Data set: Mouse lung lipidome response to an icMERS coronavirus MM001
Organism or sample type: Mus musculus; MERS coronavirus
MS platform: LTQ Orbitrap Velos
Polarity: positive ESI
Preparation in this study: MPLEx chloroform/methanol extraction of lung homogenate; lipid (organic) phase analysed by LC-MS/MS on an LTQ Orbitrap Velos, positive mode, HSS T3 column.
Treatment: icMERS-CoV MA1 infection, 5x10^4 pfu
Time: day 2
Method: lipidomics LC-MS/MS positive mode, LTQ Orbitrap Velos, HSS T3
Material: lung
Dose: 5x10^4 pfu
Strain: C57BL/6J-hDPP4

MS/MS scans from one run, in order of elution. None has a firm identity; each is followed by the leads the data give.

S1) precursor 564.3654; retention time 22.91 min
+++, above 20% of base peak	201.1119 [C10H17O4+] / 364.2614 [C18H39NO4P+]
++, 5-20%	127.0754 [C7H11O2+] / 266.2842 [C18H36N+] / 423.3109 [C25H43O5+ (C3H12NO3P lost)]
+, below 5%	99.0806 / 184.0734 / 201.0768
Interpretation: Likely the lipid PE 23:1 (C28H54NO8P, [M+H]+).

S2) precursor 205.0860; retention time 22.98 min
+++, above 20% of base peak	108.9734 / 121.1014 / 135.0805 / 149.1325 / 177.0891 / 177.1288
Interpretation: Ion formula probably C12H13O3+. The call may need more than this one scan.

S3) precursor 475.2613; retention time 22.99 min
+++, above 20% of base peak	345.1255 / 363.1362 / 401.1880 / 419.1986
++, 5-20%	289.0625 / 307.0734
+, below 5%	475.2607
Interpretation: Losses from the precursor: C4H8 to 419.1986. Ranked ion formulas (unconfirmed): C26H39N2O4S+ (100% of fragment height); C27H40O5P+ (100% of fragment height); C29H35N2O4+ (100% of fragment height). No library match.

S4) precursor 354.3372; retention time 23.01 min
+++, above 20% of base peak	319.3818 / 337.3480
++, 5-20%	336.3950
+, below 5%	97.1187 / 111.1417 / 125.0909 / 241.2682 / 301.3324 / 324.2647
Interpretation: Ion formula C22H44NO2+; adduct and structure open. A better scan would help confirm this. Some main peaks are unassigned, so the spectrum may be mixed.

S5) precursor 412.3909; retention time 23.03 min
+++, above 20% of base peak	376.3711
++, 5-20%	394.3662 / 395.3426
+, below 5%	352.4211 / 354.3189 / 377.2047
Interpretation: Losses from the precursor: 2 H2O to 376.3711. Ranked ion formulas (unconfirmed): C24H50N3O2+ (46% of fragment height). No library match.

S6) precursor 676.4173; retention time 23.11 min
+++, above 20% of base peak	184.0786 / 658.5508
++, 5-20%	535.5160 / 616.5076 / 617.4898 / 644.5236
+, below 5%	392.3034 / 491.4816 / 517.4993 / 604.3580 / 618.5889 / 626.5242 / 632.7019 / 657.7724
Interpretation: Ion formula probably C34H63NO10P+. Some main peaks are unassigned, so the spectrum may be mixed.

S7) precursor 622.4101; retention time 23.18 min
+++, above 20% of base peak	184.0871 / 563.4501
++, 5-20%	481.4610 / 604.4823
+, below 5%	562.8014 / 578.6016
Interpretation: Ion formula probably C31H61NO9P+. This ion alone may not settle the call.

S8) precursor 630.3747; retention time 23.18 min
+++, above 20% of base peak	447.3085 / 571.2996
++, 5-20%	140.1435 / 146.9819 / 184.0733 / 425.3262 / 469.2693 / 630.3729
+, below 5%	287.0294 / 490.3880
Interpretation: Losses from the precursor: C3H9N to 571.2996. Small ions: 140.1435 C9H18N+. No confident formula. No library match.

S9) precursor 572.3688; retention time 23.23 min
+++, above 20% of base peak	146.9819 [C2H5NaO4P+] / 184.0733 / 367.3209 / 513.2950 [C25H47NaO7P+ (C3H9N lost)]
++, 5-20%	104.1072 [C5H14NO+] / 389.3028 / 572.3685 [C28H56NNaO7P+ precursor]
+, below 5%	152.1069 / 306.1103 / 311.2950 / 447.3094 / 448.3117
Interpretation: C28H56NNaO7P+; most likely C28H56NO7P as [M+Na]+. No structure assigned. Likely class: Glycerophospholipids.

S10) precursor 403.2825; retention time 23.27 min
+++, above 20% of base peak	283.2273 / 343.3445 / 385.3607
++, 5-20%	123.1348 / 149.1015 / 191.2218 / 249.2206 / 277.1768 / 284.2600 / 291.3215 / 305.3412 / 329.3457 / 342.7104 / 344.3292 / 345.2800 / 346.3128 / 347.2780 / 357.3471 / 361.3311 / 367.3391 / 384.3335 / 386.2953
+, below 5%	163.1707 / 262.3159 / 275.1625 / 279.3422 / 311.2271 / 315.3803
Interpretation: Ion formula C23H40NaO4+; adduct and structure open. This ion alone may not settle the call.

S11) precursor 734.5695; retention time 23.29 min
+++, above 20% of base peak	184.0656 / 674.5557 / 675.5359 [C38H76O7P+ (C2H5NO lost)] / 716.6052
++, 5-20%	184.9375 / 392.3682 / 593.5792 / 676.5717 / 698.5574 / 702.5760 / 715.6281 / 717.6464
+, below 5%	496.4403 / 545.4875 / 549.6064 / 662.6688 / 673.6084 / 684.5856
Interpretation: Ion formula probably C40H81NO8P+. Likely class: Glycerophospholipids.

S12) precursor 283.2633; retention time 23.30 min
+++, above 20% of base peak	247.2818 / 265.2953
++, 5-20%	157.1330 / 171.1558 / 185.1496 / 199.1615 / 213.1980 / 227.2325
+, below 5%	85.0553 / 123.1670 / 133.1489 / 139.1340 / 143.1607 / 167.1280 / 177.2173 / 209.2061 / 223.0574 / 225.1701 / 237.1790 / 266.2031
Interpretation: Ion formula probably C18H35O2+. Some main peaks are unassigned, so the spectrum may be mixed.

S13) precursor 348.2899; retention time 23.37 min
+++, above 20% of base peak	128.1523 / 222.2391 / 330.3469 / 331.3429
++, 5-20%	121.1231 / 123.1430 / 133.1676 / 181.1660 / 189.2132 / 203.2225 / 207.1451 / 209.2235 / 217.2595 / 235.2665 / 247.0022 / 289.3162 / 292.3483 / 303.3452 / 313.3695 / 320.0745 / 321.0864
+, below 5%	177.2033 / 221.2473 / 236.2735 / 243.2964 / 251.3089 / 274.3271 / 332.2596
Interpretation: Ion formula probably C22H38NO2+. Some main peaks are unassigned, so the spectrum may be mixed.

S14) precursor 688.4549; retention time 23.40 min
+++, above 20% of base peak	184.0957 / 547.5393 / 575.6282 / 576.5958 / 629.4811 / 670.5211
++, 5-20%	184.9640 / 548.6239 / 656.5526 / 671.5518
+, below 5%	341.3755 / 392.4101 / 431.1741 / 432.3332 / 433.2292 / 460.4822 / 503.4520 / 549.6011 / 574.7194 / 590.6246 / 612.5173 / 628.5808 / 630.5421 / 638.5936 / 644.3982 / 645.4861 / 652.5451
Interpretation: Ion formula probably C36H67NO9P+. A better scan would help confirm this.

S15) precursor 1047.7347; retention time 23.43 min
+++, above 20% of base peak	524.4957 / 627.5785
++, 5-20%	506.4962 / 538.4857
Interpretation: Ion formula C52H109N2O14P2+; adduct and structure open. A better scan would help confirm this. Some main peaks are unassigned, so the spectrum may be mixed.

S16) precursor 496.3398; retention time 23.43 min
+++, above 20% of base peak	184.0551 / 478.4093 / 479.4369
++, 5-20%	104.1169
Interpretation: Ion formula probably C24H51NO7P+. A better scan would help confirm this. Some main peaks are unassigned, so the spectrum may be mixed.

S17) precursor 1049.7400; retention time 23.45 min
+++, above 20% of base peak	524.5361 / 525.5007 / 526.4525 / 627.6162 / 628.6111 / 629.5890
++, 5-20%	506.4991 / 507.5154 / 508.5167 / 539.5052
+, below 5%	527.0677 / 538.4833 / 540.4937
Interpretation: Ion formula C52H109N2O14P2+; adduct and structure open. What was isolated is the M+2 isotope of that ion.

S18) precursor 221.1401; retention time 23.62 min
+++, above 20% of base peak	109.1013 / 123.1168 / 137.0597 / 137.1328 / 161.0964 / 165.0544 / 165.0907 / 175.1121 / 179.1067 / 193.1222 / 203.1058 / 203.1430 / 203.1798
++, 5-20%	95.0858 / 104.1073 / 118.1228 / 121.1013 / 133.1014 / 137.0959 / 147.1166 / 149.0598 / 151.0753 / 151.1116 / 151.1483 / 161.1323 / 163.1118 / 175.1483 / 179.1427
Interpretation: Small ions: 151.1483 C11H19+, 147.1166 C11H15+, 118.1228 C6H16NO+, 104.1073 C5H14NO+. No confident formula. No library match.

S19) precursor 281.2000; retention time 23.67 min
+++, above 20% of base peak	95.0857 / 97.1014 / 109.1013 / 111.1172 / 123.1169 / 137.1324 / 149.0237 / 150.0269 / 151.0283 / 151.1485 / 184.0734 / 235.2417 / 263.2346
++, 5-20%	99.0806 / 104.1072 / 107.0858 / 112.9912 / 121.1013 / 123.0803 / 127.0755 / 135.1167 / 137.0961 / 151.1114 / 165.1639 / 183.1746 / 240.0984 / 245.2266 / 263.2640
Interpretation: Small ions: 165.1639 C12H21+, 151.1485 C11H19+, 137.1324 C10H17+, 135.1167 C10H15+, 123.1169 C9H15+, 121.1013 C9H13+, 111.1172 C8H15+, 109.1013 C8H13+, 107.0858 C8H11+, 104.1072 C5H14NO+, 97.1014 C7H13+, 95.0857 C7H11+. Possible markers: 104.1072 (choline). Ranked ion formulas (unconfirmed): C19H25N2+ (57% of fragment height). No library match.
